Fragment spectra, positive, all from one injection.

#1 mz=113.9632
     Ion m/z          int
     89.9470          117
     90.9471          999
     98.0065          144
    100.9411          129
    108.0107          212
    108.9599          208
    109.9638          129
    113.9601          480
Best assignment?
Likely inorganic or metal-containing ion. RT 12.9 min.

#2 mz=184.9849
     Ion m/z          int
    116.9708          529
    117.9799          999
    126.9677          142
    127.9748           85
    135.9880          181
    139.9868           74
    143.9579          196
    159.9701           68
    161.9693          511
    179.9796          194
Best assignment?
Likely inorganic or metal-containing ion. RT 12.7 min.

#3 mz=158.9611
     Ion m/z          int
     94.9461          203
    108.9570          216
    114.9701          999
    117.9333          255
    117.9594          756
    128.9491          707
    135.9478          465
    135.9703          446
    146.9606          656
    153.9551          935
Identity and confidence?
Likely inorganic or metal-containing ion. RT 12.8 min.

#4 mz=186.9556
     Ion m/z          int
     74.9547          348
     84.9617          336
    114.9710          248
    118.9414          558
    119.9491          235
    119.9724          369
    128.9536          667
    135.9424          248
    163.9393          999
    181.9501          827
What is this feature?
Likely inorganic or metal-containing ion. A better scan would help confirm this. RT 12.9 min.

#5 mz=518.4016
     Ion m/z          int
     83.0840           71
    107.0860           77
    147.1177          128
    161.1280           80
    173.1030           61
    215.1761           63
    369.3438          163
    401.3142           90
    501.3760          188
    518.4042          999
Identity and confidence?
Losses from the precursor: NH3 to 501.3760. Fragments with one fitting formula: 107.0860 C8H11+. RT 12.0 min.

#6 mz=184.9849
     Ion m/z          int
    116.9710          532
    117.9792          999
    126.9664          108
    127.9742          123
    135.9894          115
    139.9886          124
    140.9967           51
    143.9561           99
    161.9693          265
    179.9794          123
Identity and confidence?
Likely inorganic or metal-containing ion. RT 12.7 min.

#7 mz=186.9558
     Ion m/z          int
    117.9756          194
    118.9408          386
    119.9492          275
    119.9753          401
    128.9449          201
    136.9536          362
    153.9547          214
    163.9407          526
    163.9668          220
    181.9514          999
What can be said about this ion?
Likely inorganic or metal-containing ion. RT 12.9 min.

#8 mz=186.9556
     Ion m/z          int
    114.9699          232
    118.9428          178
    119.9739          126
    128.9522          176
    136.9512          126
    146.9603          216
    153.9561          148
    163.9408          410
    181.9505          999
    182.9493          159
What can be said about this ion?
Likely inorganic or metal-containing ion. RT 12.9 min.

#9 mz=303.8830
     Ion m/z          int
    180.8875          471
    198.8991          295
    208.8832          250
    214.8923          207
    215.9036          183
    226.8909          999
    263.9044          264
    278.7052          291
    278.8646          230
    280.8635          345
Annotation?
Likely inorganic or metal-containing ion. A better scan would help confirm this. RT 13.0 min.

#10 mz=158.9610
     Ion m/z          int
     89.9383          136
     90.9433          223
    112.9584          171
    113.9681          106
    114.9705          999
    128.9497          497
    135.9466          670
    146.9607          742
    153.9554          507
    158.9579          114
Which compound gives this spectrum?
Likely inorganic or metal-containing ion. RT 12.8 min.

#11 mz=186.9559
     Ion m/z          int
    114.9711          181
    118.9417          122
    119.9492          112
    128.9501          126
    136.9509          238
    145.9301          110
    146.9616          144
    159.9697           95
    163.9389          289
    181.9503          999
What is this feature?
Likely inorganic or metal-containing ion. RT 13.0 min.

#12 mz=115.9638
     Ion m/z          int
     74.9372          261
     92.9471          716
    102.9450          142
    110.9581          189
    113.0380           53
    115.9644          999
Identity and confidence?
Likely inorganic or metal-containing ion. RT 12.7 min.

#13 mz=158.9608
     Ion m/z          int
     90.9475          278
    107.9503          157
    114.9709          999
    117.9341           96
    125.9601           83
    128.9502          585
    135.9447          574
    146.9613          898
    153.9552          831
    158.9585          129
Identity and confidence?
Likely inorganic or metal-containing ion. RT 13.0 min.

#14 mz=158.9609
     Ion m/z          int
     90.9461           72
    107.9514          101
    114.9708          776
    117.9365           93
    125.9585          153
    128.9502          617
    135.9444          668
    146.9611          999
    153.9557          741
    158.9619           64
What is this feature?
Likely inorganic or metal-containing ion. RT 13.0 min.

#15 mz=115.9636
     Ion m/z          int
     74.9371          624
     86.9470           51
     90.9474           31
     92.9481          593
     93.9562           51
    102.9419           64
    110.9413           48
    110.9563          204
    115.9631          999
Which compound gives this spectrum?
Likely inorganic or metal-containing ion. RT 12.8 min.

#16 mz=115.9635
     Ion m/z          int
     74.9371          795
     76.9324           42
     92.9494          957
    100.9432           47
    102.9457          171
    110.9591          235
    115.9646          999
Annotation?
Likely inorganic or metal-containing ion. RT 12.8 min.

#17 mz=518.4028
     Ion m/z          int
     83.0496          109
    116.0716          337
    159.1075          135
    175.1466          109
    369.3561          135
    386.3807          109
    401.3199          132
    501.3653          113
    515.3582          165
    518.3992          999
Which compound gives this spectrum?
Fragments with one fitting formula: 83.0496 C5H7O+. RT 12.0 min.

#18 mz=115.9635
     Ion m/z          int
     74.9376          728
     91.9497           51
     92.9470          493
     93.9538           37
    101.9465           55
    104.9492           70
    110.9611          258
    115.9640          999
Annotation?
Likely inorganic or metal-containing ion. RT 12.7 min.

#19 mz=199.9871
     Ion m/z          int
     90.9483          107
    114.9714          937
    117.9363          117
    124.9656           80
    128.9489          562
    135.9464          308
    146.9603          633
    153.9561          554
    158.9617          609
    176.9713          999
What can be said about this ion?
Likely inorganic or metal-containing ion. RT 12.9 min.

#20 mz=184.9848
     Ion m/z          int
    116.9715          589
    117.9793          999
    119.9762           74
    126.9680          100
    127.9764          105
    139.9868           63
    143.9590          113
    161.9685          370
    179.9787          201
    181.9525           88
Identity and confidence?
Likely inorganic or metal-containing ion. RT 12.7 min.

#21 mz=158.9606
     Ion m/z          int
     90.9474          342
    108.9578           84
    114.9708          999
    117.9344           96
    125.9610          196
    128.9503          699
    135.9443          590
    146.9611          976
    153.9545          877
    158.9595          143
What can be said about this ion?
Likely inorganic or metal-containing ion. RT 13.0 min.

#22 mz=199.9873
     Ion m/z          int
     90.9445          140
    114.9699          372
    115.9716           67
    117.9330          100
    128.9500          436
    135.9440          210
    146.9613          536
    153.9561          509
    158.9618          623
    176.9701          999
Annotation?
Likely inorganic or metal-containing ion. RT 13.0 min.

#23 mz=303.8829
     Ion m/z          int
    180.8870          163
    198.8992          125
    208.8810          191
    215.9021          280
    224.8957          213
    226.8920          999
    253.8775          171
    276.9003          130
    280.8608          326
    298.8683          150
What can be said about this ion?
Likely inorganic or metal-containing ion. A better scan would help confirm this. RT 13.0 min.

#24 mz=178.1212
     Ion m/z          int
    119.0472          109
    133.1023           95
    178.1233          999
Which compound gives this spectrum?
Tentative composition C11H16NO+. A better scan would help confirm this. RT 12.3 min.

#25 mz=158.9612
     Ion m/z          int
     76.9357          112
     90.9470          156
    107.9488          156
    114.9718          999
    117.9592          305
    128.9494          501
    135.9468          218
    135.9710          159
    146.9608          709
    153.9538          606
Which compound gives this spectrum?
Likely inorganic or metal-containing ion. RT 12.8 min.

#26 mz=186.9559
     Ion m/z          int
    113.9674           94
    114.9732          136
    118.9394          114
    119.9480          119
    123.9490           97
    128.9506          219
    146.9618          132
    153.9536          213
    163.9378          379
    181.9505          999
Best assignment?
Likely inorganic or metal-containing ion. RT 12.9 min.

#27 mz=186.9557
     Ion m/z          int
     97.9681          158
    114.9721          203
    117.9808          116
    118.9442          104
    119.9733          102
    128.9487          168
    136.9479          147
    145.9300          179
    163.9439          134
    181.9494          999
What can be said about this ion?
Likely inorganic or metal-containing ion. A better scan would help confirm this. RT 12.9 min.

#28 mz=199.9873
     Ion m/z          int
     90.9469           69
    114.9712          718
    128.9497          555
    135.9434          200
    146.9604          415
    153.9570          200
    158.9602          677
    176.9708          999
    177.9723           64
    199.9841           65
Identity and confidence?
Likely inorganic or metal-containing ion. RT 13.0 min.

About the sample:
Sample origin: Homo sapiens
Instrument: maXis
Preparation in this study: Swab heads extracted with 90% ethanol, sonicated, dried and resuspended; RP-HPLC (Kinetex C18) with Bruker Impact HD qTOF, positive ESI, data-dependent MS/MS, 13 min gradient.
Material: feces (swab extract)
Extract: 90% ethanol
Method: RP C18 LC-MS/MS positive, maXis qTOF
Data set: AMG 500 antibiotics 09222016
Tags: Fecal, American Gut, antibiotic
